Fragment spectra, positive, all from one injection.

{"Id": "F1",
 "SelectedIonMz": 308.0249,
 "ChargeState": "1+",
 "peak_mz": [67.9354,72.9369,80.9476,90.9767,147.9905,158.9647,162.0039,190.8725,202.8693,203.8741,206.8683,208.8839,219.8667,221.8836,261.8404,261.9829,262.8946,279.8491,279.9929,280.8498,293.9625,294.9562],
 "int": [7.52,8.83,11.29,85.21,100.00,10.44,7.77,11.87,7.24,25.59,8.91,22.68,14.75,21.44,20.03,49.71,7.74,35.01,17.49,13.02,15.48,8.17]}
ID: Reads as inorganic or metal-containing ion. Retention 18.0 min. Energy setting: 32.

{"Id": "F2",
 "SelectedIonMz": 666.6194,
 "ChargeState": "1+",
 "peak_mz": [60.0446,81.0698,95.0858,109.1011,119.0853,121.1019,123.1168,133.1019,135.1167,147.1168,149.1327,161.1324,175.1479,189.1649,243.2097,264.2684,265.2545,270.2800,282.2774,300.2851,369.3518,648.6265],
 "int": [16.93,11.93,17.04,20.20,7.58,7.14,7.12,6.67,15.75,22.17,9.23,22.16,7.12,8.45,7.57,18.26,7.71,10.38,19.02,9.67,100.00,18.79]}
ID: Tentative composition C45H80NO2+. Likely class: Steroids and steroid derivatives. Retention 19.3 min. Energy setting: 32.
Assigned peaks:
  81.0698: C6H9+
  95.0858: C7H11+
  109.1011: C8H13+
  119.0853: C9H11+
  121.1019: C9H13+
  123.1168: C9H15+
  133.1019: C10H13+
  135.1167: C10H15+
  147.1168: C11H15+
  149.1327: C11H17+
  161.1324: C12H17+
  175.1479: C13H19+
  264.2684: C18H34N+
  270.2800: C17H36NO+
  369.3518: C27H45+

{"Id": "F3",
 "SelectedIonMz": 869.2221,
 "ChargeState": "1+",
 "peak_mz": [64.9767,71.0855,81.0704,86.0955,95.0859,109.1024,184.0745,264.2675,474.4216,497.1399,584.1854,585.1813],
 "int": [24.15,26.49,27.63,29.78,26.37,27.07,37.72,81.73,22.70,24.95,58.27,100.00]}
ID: Fragments with one fitting formula: 95.0859 C7H11+, 81.0704 C6H9+, 71.0855 C5H11+. Retention 18.0 min. Energy setting: 32.

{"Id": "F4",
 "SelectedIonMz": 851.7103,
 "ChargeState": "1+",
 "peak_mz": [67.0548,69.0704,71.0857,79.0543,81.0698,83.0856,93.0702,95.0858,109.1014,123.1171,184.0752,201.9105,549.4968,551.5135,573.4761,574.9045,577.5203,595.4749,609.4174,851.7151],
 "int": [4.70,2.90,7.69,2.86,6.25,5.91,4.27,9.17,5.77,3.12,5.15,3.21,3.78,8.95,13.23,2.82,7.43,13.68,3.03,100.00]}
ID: Fragments with one fitting formula: 123.1171 C9H15+, 109.1014 C8H13+, 95.0858 C7H11+, 93.0702 C7H9+, 83.0856 C6H11+, 81.0698 C6H9+, 79.0543 C6H7+, 71.0857 C5H11+, 69.0704 C5H9+, 67.0548 C5H7+. Retention 19.4 min. Energy setting: 32.

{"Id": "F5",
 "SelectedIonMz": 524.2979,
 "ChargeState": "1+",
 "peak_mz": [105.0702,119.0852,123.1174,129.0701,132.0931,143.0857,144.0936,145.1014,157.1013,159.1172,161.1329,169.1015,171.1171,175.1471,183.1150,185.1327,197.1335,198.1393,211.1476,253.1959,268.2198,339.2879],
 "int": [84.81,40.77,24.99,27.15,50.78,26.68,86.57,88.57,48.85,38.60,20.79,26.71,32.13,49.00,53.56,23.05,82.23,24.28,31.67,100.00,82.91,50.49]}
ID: Probably LPS 18:1, C24H46NO9P, as [M+H]+. This scan alone may not settle the call. The spectrum may be mixed. Retention 17.5 min. Energy setting: 32.
Assigned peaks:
  105.0702: C8H9+
  119.0852: C9H11+
  123.1174: C9H15+
  129.0701: C10H9+
  143.0857: C11H11+
  145.1014: C11H13+
  157.1013: C12H13+
  159.1172: C12H15+
  161.1329: C12H17+
  169.1015: C13H13+
  171.1171: C13H15+
  183.1150: C7H20O3P+
  185.1327: C14H17+
  197.1335: C15H17+
  211.1476: C16H19+
  253.1959: C19H25+

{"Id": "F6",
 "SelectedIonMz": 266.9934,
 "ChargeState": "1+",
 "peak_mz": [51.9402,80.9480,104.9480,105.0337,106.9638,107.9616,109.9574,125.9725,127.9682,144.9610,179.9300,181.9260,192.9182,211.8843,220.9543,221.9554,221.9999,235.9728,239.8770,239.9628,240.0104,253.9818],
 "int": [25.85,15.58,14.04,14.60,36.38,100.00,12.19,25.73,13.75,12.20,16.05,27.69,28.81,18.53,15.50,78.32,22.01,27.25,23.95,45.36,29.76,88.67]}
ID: Reads as inorganic or metal-containing ion. Retention 18.0 min. Energy setting: 32.

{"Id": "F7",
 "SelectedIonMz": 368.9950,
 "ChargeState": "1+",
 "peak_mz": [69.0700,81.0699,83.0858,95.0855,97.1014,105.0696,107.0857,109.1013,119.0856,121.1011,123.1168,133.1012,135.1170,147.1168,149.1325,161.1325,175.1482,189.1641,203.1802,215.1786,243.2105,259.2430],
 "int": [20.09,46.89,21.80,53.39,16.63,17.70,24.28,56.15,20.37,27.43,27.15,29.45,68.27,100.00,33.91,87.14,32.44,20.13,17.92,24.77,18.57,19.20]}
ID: Fragments with one fitting formula: 161.1325 C12H17+, 149.1325 C11H17+, 147.1168 C11H15+, 135.1170 C10H15+, 133.1012 C10H13+, 123.1168 C9H15+, 121.1011 C9H13+, 119.0856 C9H11+, 109.1013 C8H13+, 107.0857 C8H11+, 105.0696 C8H9+, 97.1014 C7H13+, 95.0855 C7H11+, 83.0858 C6H11+, 81.0699 C6H9+, 69.0700 C5H9+. The spectrum may be mixed. Retention 18.7 min. Energy setting: 32.

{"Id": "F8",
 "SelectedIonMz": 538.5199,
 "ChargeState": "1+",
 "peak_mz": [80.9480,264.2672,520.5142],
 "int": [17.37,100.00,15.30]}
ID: The ion is C34H68NO3+. Retention 17.8 min. Energy setting: 32.

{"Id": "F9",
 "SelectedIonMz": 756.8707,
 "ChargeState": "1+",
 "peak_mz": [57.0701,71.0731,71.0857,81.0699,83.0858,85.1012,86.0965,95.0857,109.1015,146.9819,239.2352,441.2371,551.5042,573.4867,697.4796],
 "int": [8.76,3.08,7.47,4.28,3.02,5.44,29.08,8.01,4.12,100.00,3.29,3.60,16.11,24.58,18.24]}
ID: Fragments with one fitting formula: 95.0857 C7H11+, 86.0965 C5H12N+, 85.1012 C6H13+, 71.0857 C5H11+, 57.0701 C4H9+. Retention 18.4 min. Energy setting: 32.

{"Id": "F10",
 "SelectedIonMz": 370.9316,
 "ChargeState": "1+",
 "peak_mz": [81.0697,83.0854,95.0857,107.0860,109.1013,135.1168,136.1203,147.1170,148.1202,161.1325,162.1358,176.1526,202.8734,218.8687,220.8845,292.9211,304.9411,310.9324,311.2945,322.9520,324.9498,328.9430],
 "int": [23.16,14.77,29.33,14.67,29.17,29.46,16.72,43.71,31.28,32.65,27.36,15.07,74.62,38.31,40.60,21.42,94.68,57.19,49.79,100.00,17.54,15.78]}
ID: Fragments with one fitting formula: 161.1325 C12H17+, 147.1170 C11H15+, 135.1168 C10H15+, 109.1013 C8H13+, 107.0860 C8H11+, 95.0857 C7H11+, 83.0854 C6H11+, 81.0697 C6H9+. The spectrum may be mixed. Retention 19.5 min. Energy setting: 32.

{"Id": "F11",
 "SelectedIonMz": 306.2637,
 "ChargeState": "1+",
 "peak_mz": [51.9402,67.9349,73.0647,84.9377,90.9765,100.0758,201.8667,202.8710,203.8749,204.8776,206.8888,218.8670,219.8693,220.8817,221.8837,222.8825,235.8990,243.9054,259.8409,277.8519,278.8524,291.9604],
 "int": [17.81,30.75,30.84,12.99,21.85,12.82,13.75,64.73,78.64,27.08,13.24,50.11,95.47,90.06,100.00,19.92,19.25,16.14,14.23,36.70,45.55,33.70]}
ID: Fragments with one fitting formula: 100.0758 C5H10NO+, 73.0647 C4H9O+. The spectrum may be mixed. Retention 17.7 min. Energy setting: 32.

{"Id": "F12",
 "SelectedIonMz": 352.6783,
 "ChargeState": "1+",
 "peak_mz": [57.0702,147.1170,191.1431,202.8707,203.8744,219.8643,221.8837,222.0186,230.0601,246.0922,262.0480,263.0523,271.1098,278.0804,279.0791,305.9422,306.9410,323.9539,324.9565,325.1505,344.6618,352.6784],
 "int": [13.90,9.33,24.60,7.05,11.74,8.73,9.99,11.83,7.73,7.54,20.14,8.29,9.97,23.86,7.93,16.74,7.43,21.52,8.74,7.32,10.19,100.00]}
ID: Fragments with one fitting formula: 147.1170 C11H15+, 57.0702 C4H9+. The spectrum may be mixed. Retention 19.0 min. Energy setting: 32.

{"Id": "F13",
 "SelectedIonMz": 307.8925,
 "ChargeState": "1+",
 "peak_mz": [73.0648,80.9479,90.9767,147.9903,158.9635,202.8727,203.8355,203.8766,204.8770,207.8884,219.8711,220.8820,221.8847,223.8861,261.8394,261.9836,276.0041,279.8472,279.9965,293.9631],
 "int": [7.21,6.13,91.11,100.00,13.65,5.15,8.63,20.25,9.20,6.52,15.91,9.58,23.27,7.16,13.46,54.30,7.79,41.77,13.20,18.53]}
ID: Reads as inorganic or metal-containing ion. The spectrum may be mixed. Retention 18.1 min. Energy setting: 32.

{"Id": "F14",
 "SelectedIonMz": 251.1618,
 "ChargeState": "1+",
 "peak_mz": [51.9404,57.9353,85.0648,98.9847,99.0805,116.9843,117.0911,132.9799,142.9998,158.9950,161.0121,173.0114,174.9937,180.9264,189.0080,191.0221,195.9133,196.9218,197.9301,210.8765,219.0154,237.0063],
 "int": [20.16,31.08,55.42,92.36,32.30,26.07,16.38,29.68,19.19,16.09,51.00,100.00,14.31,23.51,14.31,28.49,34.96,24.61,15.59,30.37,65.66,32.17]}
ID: Fragments with one fitting formula: 117.0911 C6H13O2+, 99.0805 C6H11O+, 85.0648 C5H9O+. The spectrum may be mixed. Retention 19.1 min. Energy setting: 32.

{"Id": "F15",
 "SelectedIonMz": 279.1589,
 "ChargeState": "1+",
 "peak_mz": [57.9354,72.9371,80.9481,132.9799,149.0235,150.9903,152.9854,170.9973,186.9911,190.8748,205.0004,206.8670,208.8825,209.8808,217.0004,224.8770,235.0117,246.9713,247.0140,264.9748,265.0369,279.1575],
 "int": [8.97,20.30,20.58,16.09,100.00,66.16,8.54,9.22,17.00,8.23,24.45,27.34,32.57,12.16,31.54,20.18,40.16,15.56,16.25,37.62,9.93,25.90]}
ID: Tentative composition C16H23O4+. Some main peaks are unassigned, so the spectrum may be mixed. The spectrum may be mixed. Retention 17.6 min. Energy setting: 32.

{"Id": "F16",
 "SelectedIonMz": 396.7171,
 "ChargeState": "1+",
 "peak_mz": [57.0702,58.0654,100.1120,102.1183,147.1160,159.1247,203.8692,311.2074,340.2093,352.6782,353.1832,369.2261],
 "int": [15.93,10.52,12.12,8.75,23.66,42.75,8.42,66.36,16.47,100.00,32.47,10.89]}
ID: Fragments with one fitting formula: 100.1120 C6H14N+, 58.0654 C3H8N+, 57.0702 C4H9+. Retention 19.1 min. Energy setting: 32.

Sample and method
Organism: Homo sapiens
MS platform: Thermo Q Exactive HF-X Orbitrap
Birth outcome: Not-live birth
Material: seminal plasma
Clinical group: normal semen quality
Sample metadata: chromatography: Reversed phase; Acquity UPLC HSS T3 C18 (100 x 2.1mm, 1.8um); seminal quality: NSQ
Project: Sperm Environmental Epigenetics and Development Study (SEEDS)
